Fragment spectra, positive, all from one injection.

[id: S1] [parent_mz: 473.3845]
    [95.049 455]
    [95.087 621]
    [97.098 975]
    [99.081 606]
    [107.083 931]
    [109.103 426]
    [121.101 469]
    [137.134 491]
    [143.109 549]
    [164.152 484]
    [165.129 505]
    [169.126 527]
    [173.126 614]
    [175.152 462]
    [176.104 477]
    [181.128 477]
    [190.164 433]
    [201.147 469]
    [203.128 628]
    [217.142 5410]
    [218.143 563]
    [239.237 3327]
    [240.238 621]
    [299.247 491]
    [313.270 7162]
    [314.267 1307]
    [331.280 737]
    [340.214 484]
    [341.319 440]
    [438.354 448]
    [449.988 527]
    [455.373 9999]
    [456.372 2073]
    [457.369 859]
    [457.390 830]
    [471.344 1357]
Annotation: Precursor loses H2O to 455.373. Tentative composition C27H53O6+. RT = 7.9 min

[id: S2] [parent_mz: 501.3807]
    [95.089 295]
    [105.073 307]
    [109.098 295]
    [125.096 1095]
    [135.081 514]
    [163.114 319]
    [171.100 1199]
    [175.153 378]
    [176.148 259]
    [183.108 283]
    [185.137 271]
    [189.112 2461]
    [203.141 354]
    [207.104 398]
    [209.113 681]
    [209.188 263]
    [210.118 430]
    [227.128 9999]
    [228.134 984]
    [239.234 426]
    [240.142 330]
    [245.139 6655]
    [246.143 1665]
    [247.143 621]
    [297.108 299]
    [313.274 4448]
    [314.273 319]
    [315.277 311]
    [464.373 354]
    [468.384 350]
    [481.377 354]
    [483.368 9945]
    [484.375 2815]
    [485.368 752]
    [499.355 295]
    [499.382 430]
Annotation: Precursor loses H2O to 483.368. Tentative composition C28H53O7+. RT = 7.8 min

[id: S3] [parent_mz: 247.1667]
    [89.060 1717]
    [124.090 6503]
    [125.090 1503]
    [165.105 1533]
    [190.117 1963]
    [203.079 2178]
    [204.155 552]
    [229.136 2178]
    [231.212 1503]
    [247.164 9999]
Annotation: Tentative composition C12H19N6+. A better scan would help confirm this. Some main peaks are unassigned, so the spectrum may be mixed. RT = 7.3 min

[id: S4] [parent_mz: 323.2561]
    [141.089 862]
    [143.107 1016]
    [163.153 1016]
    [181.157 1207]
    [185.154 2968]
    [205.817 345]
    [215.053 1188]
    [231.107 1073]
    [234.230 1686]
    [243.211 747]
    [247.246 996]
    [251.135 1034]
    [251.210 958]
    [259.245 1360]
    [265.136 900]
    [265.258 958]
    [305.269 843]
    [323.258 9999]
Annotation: Tentative composition C20H35O3+. A better scan would help confirm this. RT = 7.7 min

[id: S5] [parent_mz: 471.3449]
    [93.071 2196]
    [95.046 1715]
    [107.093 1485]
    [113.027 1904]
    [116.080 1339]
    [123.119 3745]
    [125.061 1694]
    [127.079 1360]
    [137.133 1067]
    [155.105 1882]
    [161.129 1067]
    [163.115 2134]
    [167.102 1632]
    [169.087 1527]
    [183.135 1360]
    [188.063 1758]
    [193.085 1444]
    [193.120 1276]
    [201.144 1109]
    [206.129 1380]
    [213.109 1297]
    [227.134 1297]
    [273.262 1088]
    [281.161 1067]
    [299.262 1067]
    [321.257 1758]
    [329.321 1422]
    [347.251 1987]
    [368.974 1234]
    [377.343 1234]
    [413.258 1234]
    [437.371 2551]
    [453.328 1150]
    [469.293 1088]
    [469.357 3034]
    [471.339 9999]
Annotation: Fragments with one fitting formula: 137.133 C10H17+, 116.080 C4H10N3O+, 93.071 C7H9+. RT = 7.6 min

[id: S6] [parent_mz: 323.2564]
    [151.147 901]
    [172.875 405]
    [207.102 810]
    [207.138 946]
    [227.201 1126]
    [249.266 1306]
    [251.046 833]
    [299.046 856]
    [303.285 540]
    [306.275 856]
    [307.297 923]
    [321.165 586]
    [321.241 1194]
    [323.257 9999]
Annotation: Tentative composition C20H35O3+. A better scan would help confirm this. RT = 7.7 min

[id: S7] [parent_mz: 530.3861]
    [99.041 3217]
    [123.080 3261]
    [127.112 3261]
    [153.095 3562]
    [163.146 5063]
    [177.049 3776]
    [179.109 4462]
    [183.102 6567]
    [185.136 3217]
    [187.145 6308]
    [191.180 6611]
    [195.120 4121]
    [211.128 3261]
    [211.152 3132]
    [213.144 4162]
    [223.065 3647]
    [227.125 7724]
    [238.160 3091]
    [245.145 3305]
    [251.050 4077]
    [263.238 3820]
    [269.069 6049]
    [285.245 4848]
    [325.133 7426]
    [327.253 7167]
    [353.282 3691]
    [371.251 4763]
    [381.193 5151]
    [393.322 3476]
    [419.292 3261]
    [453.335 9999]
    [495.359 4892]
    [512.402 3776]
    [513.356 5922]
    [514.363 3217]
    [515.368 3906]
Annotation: Tentative composition C32H52NO5+. RT = 7.7 min

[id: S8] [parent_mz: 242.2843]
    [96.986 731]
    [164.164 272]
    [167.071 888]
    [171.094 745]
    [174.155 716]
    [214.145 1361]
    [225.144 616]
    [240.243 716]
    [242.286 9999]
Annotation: Tentative composition C16H36N+. RT = 7.3 min

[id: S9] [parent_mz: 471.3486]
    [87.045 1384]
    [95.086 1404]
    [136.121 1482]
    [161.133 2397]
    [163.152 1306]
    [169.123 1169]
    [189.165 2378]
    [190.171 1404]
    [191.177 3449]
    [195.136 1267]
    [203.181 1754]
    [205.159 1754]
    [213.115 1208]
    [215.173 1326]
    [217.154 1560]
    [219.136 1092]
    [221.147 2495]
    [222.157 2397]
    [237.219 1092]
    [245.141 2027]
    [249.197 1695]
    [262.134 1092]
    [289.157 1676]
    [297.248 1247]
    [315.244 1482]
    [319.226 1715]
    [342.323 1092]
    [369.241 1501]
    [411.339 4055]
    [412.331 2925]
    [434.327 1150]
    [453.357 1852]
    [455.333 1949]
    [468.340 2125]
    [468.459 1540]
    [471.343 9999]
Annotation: The ion is C30H47O4+. A better scan would help confirm this. Some main peaks are unassigned, so the spectrum may be mixed. RT = 7.3 min

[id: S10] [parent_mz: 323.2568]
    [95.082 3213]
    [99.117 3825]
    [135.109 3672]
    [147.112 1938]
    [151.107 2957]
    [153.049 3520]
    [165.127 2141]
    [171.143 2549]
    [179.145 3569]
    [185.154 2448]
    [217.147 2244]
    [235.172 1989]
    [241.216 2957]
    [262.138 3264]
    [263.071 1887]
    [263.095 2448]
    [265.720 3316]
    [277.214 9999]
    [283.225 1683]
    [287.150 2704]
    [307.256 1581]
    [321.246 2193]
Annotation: Precursor loses C2H6O to 277.214. Fragments with one fitting formula: 99.117 C7H15+. RT = 7.3 min

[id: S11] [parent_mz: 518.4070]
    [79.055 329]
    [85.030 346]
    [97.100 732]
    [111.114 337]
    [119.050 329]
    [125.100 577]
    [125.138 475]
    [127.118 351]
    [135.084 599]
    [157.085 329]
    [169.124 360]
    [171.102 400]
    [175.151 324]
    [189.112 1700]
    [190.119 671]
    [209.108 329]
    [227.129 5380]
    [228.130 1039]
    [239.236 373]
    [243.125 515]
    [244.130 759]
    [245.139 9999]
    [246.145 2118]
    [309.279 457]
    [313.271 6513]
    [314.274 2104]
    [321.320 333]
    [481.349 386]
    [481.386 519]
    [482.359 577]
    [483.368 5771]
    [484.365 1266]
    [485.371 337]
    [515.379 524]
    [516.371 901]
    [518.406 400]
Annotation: Precursor loses H2O + NH3 to 483.368. Tentative composition C28H56NO7+. RT = 7.8 min

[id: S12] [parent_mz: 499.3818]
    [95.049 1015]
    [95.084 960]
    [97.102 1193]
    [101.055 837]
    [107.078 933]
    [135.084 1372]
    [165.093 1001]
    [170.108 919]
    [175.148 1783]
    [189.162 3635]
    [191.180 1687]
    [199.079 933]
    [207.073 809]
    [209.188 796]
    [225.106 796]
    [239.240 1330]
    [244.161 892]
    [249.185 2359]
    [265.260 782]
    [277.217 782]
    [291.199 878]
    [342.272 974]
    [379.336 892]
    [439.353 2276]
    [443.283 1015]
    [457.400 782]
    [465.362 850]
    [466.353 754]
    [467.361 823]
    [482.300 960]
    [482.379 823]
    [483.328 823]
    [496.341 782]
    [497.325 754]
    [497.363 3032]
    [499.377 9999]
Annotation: Tentative composition C32H51O4+. A better scan would help confirm this. RT = 7.6 min

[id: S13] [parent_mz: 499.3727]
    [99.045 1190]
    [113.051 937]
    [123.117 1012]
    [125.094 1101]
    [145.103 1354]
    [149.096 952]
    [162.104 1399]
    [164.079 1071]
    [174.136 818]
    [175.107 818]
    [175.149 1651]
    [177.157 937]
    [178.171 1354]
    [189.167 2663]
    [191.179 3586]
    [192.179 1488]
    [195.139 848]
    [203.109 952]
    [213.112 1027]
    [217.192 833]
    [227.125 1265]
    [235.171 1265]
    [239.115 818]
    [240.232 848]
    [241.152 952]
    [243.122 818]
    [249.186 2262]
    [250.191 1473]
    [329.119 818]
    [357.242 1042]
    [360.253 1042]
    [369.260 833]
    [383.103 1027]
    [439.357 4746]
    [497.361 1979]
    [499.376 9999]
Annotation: Tentative composition C32H51O4+. A better scan would help confirm this. RT = 7.6 min

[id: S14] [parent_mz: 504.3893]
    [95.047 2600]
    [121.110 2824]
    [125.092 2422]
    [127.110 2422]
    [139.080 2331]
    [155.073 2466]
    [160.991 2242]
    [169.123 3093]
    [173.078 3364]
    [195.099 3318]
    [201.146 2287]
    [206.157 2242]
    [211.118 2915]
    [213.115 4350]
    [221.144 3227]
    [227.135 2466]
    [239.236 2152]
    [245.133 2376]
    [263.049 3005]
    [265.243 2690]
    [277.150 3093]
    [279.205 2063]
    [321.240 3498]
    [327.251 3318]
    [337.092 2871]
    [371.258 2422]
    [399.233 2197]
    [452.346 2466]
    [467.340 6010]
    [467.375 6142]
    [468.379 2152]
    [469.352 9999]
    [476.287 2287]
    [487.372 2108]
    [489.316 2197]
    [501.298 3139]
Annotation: Precursor loses H2O + NH3 to 469.352. Fragments with one fitting formula: 169.123 C10H17O2+. RT = 7.7 min

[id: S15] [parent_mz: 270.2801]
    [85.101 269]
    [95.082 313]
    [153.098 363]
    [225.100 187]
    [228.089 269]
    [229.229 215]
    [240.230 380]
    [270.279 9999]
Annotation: Tentative composition C17H36NO+. A better scan would help confirm this. RT = 7.7 min

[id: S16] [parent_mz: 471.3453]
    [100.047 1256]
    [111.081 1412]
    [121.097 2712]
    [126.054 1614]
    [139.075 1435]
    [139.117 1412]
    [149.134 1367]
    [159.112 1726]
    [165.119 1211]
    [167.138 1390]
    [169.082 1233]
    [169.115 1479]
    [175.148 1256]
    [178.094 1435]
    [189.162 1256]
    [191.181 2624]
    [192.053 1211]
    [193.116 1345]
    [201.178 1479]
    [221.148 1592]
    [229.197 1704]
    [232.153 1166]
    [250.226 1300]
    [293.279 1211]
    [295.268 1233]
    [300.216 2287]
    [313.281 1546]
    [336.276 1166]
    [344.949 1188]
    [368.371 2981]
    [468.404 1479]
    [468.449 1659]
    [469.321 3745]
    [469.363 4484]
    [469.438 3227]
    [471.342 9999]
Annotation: Tentative composition C30H47O4+. A better scan would help confirm this. Some main peaks are unassigned, so the spectrum may be mixed. RT = 7.4 min

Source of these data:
Mass spectrometer: maXis
Run type: blank
Dataset: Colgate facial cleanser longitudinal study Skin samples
